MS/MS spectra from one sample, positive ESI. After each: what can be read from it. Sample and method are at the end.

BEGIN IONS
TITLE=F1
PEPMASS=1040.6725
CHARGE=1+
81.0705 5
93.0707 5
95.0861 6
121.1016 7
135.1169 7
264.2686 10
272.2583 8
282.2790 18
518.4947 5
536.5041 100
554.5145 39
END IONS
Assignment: Likely formula C52H97NO19 ([M+H]+, ion C52H98NO19+). Some main peaks are unassigned, so the spectrum may be mixed. Observed at 473 s.

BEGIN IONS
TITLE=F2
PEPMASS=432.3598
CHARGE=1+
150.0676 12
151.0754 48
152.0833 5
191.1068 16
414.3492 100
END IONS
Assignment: Tentative formulas, best first: C24H51NO3P+ (100% of fragment height). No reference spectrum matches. Observed at 474 s.

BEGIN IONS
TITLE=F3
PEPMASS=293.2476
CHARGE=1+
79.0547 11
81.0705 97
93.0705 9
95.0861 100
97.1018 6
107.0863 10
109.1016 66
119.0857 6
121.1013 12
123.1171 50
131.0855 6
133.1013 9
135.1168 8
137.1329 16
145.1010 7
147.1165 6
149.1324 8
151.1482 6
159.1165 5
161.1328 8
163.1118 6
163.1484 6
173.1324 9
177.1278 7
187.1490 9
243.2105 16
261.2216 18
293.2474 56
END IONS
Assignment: A weak lead: FA 18:3 methyl ester, C19H32O2, [M+H]+. (p = 0.54). Observed at 478 s.
Peak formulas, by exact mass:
- 79.0547 C6H7+
- 81.0705 C6H9+
- 93.0705 C7H9+
- 95.0861 C7H11+
- 97.1018 C7H13+
- 107.0863 C8H11+
- 109.1016 C8H13+
- 119.0857 C9H11+
- 123.1171 C9H15+
- 131.0855 C10H11+
- 133.1013 C10H13+
- 135.1168 C10H15+
- 137.1329 C10H17+
- 145.1010 C11H13+
- 147.1165 C11H15+
- 149.1324 C11H17+
- 151.1482 C11H19+
- 159.1165 C12H15+
- 161.1328 C12H17+
- 163.1118 C11H15O+
- 163.1484 C12H19+
- 177.1278 C12H17O+
- 243.2105 C18H27+ loss of CH6O2
- 261.2216 C18H29O+ loss of CH4O
- 293.2474 C19H33O2+ precursor

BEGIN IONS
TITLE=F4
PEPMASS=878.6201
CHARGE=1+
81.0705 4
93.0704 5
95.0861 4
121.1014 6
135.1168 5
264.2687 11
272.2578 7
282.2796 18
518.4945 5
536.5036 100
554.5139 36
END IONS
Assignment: A weak lead: Hex2Cer 34:1;O3, C46H87NO14, [M+H]+. (p = 0.70). Observed at 487 s.
Peak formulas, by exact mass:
- 81.0705 C6H9+
- 93.0704 C7H9+
- 95.0861 C7H11+
- 135.1168 C10H15+
- 264.2687 C18H34N+
- 282.2796 C18H36NO+
- 518.4945 C34H64NO2+
- 536.5036 C34H66NO3+
- 554.5139 C34H68NO4+

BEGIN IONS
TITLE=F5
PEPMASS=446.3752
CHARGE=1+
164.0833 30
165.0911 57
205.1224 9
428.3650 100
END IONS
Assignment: Losses from the precursor: H2O to 428.3650. Tentative formulas, best first: C27H48N3O2+ (96% of fragment height); C26H53ClNO2+ (96% of fragment height). Top candidate: [M+H]+ of C27H47N3O2. If C27H48N3O2+: fragments: 428.3650 C27H46N3O+, 205.1224 C13H17O2+, 165.0911 C10H13O2+. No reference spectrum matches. Observed at 488 s.

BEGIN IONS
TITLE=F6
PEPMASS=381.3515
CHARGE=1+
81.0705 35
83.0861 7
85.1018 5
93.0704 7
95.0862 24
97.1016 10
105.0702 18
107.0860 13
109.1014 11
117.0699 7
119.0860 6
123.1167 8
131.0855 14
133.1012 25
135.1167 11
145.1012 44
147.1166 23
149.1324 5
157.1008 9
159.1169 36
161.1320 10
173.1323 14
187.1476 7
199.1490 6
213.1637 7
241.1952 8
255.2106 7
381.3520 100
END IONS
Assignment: Likely formula C28H48O2 ([M+H-2H2O]+, ion C28H45+). Class: Steroids and steroid derivatives. (p = 0.82). Observed at 488 s.
Peak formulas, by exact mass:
- 81.0705 C6H9+
- 83.0861 C6H11+
- 85.1018 C6H13+
- 93.0704 C7H9+
- 95.0862 C7H11+
- 97.1016 C7H13+
- 105.0702 C8H9+
- 107.0860 C8H11+
- 109.1014 C8H13+
- 117.0699 C9H9+
- 119.0860 C9H11+
- 123.1167 C9H15+
- 131.0855 C10H11+
- 133.1012 C10H13+
- 135.1167 C10H15+
- 145.1012 C11H13+
- 147.1166 C11H15+
- 149.1324 C11H17+
- 157.1008 C12H13+
- 159.1169 C12H15+
- 161.1320 C12H17+
- 173.1323 C13H17+
- 187.1476 C14H19+
- 199.1490 C15H19+
- 213.1637 C16H21+
- 241.1952 C18H25+
- 255.2106 C19H27+
- 381.3520 C28H45+ precursor
Chance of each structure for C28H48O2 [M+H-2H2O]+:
- CC(C)C(C)CCC(C)C1CCC2C3C(O)C=C4CC(O)CCC4(C)C3CCC12C (10%)
- not listed (90%)

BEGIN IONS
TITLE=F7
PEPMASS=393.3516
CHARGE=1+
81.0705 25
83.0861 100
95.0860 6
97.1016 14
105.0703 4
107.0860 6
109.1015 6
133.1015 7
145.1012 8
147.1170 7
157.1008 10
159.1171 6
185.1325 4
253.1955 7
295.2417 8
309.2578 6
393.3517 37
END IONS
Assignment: Best ion formula, uncertain: C29H45+. (p = 0.83). Observed at 494 s.
Peak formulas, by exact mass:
- 81.0705 C6H9+
- 83.0861 C6H11+
- 95.0860 C7H11+
- 97.1016 C7H13+
- 105.0703 C8H9+
- 107.0860 C8H11+
- 109.1015 C8H13+
- 133.1015 C10H13+
- 145.1012 C11H13+
- 147.1170 C11H15+
- 157.1008 C12H13+
- 159.1171 C12H15+
- 185.1325 C14H17+
- 253.1955 C19H25+
- 295.2417 C22H31+ loss of C7H14
- 309.2578 C23H33+ loss of C6H12
- 393.3517 C29H45+ precursor
Chance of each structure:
- 7alpha-Hydroxystigmasterol, CCC(C=CC(C)C1CCC2C3C(O)C=C4CC(O)CCC4(C)C3CCC12C)C(C)C as [M+H-2H2O]+ (8%)
- CCC(C=CC(C)C1CCC2C3C=CC4=CC=CCC4(C)C3CCC12C)C(C)C as [M+H]+ (5%)
- CCC(C=CC(C)C1CCC2C3CC=C4CC(O)CC(O)C4(C)C3CCC12C)C(C)C as [M+H-2H2O]+ (5%)
- not listed (82%)

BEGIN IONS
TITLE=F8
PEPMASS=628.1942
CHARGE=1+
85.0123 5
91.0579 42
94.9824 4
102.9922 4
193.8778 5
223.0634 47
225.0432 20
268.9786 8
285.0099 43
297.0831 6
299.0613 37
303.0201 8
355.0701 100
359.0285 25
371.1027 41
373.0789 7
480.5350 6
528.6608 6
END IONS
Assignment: Likely siloxane background ion. (p = 0.95). Observed at 498 s.

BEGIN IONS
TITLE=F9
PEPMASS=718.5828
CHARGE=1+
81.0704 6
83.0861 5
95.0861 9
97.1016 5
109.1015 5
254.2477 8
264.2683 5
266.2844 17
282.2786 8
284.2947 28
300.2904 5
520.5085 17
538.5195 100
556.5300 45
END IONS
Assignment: A weak lead: HexCer 34:0;O3, C40H79NO9, [M+H]+. (p = 0.60). Observed at 508 s.
Peak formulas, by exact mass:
- 81.0704 C6H9+
- 83.0861 C6H11+
- 95.0861 C7H11+
- 97.1016 C7H13+
- 109.1015 C8H13+
- 254.2477 C16H32NO+
- 264.2683 C18H34N+
- 266.2844 C18H36N+
- 284.2947 C18H38NO+
- 300.2904 C18H38NO2+
- 520.5085 C34H66NO2+
- 538.5195 C34H68NO3+
- 556.5300 C34H70NO4+

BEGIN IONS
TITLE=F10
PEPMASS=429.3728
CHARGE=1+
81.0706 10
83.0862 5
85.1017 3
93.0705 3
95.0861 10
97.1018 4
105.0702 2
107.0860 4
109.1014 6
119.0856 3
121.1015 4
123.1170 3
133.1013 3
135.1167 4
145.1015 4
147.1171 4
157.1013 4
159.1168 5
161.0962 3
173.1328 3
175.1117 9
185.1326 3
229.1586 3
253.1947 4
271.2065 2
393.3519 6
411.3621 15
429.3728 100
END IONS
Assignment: Tentatively CCC(CCC(C)C1CCC2C3C(=O)C=C4CC(O)CCC4(C)C3CCC12C)C(C)C or a related isomer (C29H48O2, [M+H]+). (p = 0.50). Observed at 509 s.
Peak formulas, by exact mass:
- 81.0706 C6H9+
- 83.0862 C6H11+
- 85.1017 C6H13+
- 93.0705 C7H9+
- 95.0861 C7H11+
- 97.1018 C7H13+
- 105.0702 C8H9+
- 107.0860 C8H11+
- 109.1014 C8H13+
- 119.0856 C9H11+
- 123.1170 C9H15+
- 133.1013 C10H13+
- 135.1167 C10H15+
- 145.1015 C11H13+
- 147.1171 C11H15+
- 157.1013 C12H13+
- 159.1168 C12H15+
- 161.0962 C11H13O+
- 173.1328 C13H17+
- 175.1117 C12H15O+
- 185.1326 C14H17+
- 229.1586 C16H21O+
- 271.2065 C19H27O+
- 393.3519 C29H45+ loss of 2 H2O
- 411.3621 C29H47O+ loss of H2O
- 429.3728 C29H49O2+ precursor
Chance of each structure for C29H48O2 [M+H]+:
- CCC(CCC(C)C1CCC2C3C(=O)C=C4CC(O)CCC4(C)C3CCC12C)C(C)C (24%)
- 6alpha-hydroxystigmast-4-en-3-one, CCC(CCC(C)C1CCC2C3CC(O)C4=CC(=O)CCC4(C)C3CCC12C)C(C)C (10%)
- CCC(CCC(C)C1CCC2C3C(C=O)=C4CC(O)CCC4(C)C3CCC12C)C(C)C (5%)
- not listed (61%)

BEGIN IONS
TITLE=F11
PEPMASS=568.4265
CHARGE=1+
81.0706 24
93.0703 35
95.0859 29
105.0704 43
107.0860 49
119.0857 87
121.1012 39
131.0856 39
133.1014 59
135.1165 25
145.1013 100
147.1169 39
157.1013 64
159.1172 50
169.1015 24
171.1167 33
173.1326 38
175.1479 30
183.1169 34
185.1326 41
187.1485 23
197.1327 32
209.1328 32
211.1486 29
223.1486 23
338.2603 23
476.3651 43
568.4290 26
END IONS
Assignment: Low-mass fragments fit 173.1326 C13H17+, 171.1167 C13H15+, 169.1015 C13H13+, 159.1172 C12H15+, 157.1013 C12H13+, 147.1169 C11H15+, 145.1013 C11H13+, 133.1014 C10H13+, 131.0856 C10H11+, 119.0857 C9H11+, 107.0860 C8H11+, 105.0704 C8H9+, 95.0859 C7H11+, 93.0703 C7H9+. Tentative formulas, best first: C38H54N3O+ (96% of fragment height). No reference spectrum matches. Observed at 509 s.

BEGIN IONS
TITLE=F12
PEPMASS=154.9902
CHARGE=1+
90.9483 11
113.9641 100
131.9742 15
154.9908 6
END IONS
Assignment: Likely inorganic or metal-containing ion. (p = 0.65). Observed at 511 s.

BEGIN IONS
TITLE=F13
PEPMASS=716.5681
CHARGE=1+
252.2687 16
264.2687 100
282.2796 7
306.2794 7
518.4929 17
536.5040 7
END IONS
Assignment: Probably HexCer 34:1;O3, C40H77NO9, as [M+H]+. (p = 0.71). Observed at 516 s.
Peak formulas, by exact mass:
- 252.2687 C17H34N+
- 264.2687 C18H34N+
- 282.2796 C18H36NO+
- 306.2794 C20H36NO+
- 518.4929 C34H64NO2+
- 536.5040 C34H66NO3+

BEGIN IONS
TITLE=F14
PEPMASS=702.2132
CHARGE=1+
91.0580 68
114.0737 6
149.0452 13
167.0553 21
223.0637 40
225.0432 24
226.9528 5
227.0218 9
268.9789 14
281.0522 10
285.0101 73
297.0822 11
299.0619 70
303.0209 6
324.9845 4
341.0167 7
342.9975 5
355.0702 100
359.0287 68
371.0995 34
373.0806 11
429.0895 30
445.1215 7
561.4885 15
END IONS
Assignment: Likely siloxane background ion. (p = 0.95). Observed at 521 s.

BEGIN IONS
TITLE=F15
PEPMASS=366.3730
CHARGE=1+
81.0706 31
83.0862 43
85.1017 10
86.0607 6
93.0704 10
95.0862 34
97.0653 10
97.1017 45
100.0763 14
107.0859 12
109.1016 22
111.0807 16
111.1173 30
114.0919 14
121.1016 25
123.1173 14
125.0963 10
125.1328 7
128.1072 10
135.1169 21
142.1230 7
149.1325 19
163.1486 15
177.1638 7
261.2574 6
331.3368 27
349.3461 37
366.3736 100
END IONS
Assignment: Likely formula C24H47NO ([M+H]+, ion C24H48NO+). (p = 0.92). Observed at 522 s.
Peak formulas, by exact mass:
- 81.0706 C6H9+
- 83.0862 C6H11+
- 85.1017 C6H13+
- 86.0607 C4H8NO+
- 93.0704 C7H9+
- 95.0862 C7H11+
- 97.0653 C6H9O+
- 97.1017 C7H13+
- 100.0763 C5H10NO+
- 107.0859 C8H11+
- 109.1016 C8H13+
- 111.0807 C7H11O+
- 111.1173 C8H15+
- 114.0919 C6H12NO+
- 123.1173 C9H15+
- 125.0963 C8H13O+
- 125.1328 C9H17+
- 128.1072 C7H14NO+
- 135.1169 C10H15+
- 142.1230 C8H16NO+
- 149.1325 C11H17+
- 163.1486 C12H19+
- 177.1638 C13H21+
- 331.3368 C24H43+ loss of H2O + NH3
- 366.3736 C24H48NO+ precursor

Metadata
Organism or sample type: Mus musculus
Mass spectrometer: Q Exactive
Preparation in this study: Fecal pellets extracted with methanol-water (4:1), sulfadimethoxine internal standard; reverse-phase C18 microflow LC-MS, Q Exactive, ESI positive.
Diet phase: returned to normal diet
Treatment: iron-deficient diet
Health: healthy
Time: day 0
Method: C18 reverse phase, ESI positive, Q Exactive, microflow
Extract: methanol-water (4:1)
Material: feces
Dataset: 09182020 Mouse diet study microflow
